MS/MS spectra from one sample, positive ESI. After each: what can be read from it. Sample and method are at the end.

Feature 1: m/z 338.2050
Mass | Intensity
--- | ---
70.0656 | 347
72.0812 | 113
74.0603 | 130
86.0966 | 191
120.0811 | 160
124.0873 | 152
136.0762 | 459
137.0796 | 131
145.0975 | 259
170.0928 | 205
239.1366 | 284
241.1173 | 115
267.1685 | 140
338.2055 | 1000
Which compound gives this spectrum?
Fragment formulas: 239.1366 C10H20N2NaO3+, 145.0975 C6H13N2O2+, 136.0762 C8H10NO+, 70.0656 C4H8N+. Ion formula probably C15H29N3NaO4+. Estimated probability 0.65. It comes off at 75 s.

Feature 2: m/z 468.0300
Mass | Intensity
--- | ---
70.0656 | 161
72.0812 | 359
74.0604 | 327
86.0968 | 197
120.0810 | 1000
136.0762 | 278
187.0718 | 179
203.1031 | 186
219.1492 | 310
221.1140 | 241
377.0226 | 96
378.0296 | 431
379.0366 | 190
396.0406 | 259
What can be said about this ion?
Fragments with one fitting formula: 120.0810 C8H10N+, 74.0604 C3H8NO+, 72.0812 C4H10N+. Tentative formulas, best first: C14H19N3O9PS2+, score 0.10. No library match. It comes off at 75 s.

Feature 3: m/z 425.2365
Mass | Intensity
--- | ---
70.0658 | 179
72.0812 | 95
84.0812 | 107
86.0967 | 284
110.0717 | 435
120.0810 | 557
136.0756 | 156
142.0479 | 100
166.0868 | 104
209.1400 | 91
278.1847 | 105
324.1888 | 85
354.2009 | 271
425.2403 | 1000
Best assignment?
Ion C18H34N4NaO6+, likely [M+Na]+ of C18H34N4O6; structure open. This ion alone may not settle the call. Estimated probability 0.81. It comes off at 75 s.

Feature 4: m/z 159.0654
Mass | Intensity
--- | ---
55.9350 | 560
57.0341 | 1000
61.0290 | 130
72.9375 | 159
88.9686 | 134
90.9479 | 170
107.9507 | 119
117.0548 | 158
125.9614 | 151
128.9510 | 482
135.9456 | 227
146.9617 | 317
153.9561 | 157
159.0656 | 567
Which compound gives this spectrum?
Precursor loses C2H2O to 117.0548. Fragments: 117.0548 C5H9O3+, 61.0290 C2H5O2+, 57.0341 C3H5O+. Ion formula probably C7H11O4+. Much of the strong signal is not assigned to this ion. It comes off at 77 s.

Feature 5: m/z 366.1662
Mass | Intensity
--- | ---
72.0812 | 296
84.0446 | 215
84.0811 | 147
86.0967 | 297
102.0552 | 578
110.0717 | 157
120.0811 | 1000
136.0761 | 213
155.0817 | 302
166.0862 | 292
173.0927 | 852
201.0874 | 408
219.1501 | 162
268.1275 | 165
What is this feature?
Fragments: 173.0927 C7H13N2O3+, 120.0811 C8H10N+. [M+H]+ of C17H23N3O6; a weak lead is Glu-Ala-Phe, CC(NC(=O)C(N)CCC(=O)O)C(=O)NC(Cc1ccccc1)C(=O)O or something close to it. Estimated probability 0.52. It comes off at 78 s.
Structure candidates for C17H23N3O6 [M+H]+, most likely first: Glu-Ala-Phe, CC(NC(=O)C(N)CCC(=O)O)C(=O)NC(Cc1ccccc1)C(=O)O, p=42%; none of these, p=58%

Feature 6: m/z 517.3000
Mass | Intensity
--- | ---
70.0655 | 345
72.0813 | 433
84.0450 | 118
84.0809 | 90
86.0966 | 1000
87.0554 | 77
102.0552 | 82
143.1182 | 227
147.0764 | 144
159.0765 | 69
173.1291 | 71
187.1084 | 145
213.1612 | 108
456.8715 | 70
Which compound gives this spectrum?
Ion formula probably C22H41N6O8+. A better scan would help confirm this. Estimated probability 0.60. It comes off at 78 s.

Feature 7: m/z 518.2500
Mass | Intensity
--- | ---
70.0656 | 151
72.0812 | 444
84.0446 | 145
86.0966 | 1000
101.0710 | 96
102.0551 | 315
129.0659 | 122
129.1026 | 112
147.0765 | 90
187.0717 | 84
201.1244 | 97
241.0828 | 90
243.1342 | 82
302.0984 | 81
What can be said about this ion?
Fragments with one fitting formula: 102.0551 C4H8NO2+, 86.0966 C5H12N+, 72.0812 C4H10N+. Tentative formulas, best first: C26H36N3O8+, score 0.27. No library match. It comes off at 79 s.

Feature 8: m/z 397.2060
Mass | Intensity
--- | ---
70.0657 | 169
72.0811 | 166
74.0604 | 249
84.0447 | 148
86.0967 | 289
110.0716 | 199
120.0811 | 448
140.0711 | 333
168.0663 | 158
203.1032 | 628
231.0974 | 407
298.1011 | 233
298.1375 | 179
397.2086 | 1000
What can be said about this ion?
Ion formula probably C16H30N4NaO6+. A better scan would help confirm this. Estimated probability 0.69. It comes off at 80 s.

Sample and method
Organism: Mus musculus
Instrument: Q Exactive
Sample: material: colon; extract: methanol-water (1:1); method: reverse phase C18, positive ESI, Q Exactive
Project: ABX 3D Mouse Plates 1-16
Accession: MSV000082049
